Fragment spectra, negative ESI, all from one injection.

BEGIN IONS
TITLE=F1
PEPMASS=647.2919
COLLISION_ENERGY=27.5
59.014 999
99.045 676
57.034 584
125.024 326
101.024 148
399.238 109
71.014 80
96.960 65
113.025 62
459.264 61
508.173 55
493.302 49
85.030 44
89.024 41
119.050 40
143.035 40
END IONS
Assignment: C30H47O15-; most likely C30H48O15 as [M-H]-. No structure assigned.
Assigned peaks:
57.034 C3H5O-
59.014 C2H3O2-
71.014 C3H3O2-
85.030 C4H5O2-
89.024 C3H5O3-
99.045 C5H7O2-
101.024 C4H5O3-
113.025 C5H5O3-
119.050 C8H7O-
125.024 C6H5O3-
143.035 C6H7O4-

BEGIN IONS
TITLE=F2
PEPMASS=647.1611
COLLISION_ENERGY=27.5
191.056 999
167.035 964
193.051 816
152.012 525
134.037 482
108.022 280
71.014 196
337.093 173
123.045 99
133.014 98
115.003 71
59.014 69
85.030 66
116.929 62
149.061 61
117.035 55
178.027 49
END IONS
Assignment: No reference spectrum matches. Candidate ion formulas, none certain: C30H31O16-, score 0.88. Top candidate: [M-H]- of C30H32O16. Under C30H31O16-: fragments: 337.093 C16H17O8-, 193.051 C10H9O4-, 191.056 C7H11O6-, 167.035 C8H7O4-, 149.061 C9H9O2-, 133.014 C4H5O5-, 123.045 C7H7O2-, 117.035 C8H5O-, 115.003 C4H3O4-, 85.030 C4H5O2-, 71.014 C3H3O2-, 59.014 C2H3O2-.

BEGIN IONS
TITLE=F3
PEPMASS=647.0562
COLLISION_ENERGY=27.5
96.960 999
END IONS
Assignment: Reads as inorganic or metal-containing ion.

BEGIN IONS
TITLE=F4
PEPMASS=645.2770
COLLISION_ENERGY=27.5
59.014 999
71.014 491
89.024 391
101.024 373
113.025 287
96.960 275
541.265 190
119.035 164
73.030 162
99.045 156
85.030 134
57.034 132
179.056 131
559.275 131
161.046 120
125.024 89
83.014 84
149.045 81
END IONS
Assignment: C30H45O15-; most likely C30H46O15 as [M-H]-. No structure assigned.
Assigned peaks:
57.034 C3H5O-
59.014 C2H3O2-
71.014 C3H3O2-
73.030 C3H5O2-
83.014 C4H3O2-
85.030 C4H5O2-
89.024 C3H5O3-
99.045 C5H7O2-
101.024 C4H5O3-
113.025 C5H5O3-
119.035 C4H7O4-
125.024 C6H5O3-
149.045 C5H9O5-
161.046 C6H9O5-
179.056 C6H11O6-
541.265 C27H41O11- (loss of C3H4O4)

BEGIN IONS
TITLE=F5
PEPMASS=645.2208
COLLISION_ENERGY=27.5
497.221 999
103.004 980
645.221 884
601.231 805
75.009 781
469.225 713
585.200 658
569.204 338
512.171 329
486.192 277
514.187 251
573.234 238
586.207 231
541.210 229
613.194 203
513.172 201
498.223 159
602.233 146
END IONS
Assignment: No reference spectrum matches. Candidate ion formulas, none certain: C33H33N4O10-, score 0.12. Neutral losses: CO2 to 601.231, C2H4O2 to 585.200. By mass alone: 103.004 C3H3O4-, 75.009 C2H3O3-.

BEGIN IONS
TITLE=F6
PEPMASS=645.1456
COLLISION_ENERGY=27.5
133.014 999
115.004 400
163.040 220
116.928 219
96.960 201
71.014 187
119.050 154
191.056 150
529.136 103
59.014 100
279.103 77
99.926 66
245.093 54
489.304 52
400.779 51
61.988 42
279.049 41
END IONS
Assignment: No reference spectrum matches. No confident formula. By mass alone: 119.050 C8H7O-, 115.004 C4H3O4-, 71.014 C3H3O2-, 59.014 C2H3O2-.

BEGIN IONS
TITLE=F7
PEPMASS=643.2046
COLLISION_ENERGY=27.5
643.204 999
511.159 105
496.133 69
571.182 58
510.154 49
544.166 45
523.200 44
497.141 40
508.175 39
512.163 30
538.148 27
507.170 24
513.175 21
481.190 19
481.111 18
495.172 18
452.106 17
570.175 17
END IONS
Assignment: Ion formula probably C33H31N4O10-.
Assigned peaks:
452.106 C31H16O4-•
511.159 C25H25N3O9-•
513.175 C25H27N3O9-•
523.200 C30H27N4O5- (loss of C3H4O5)
538.148 C26H24N3O10- (loss of C7H7N)
643.204 C33H31N4O10- (precursor)

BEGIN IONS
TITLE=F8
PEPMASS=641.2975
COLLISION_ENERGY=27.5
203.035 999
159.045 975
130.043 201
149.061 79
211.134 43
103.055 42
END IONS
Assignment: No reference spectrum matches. Candidate ion formulas, none certain: C35H45O11-, score 0.84. Top candidate: [M-H]- of C35H46O11. Under C35H45O11-: peaks explained: 211.134 C12H19O3-, 203.035 C11H7O4-, 159.045 C10H7O2-, 149.061 C9H9O2-, 103.055 C8H7-.

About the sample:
Source given for the study: Ficus carica
MS platform: Q Exactive
Dataset: Reference metabolome of Ficus carica, several tissues, redundant spectra removed
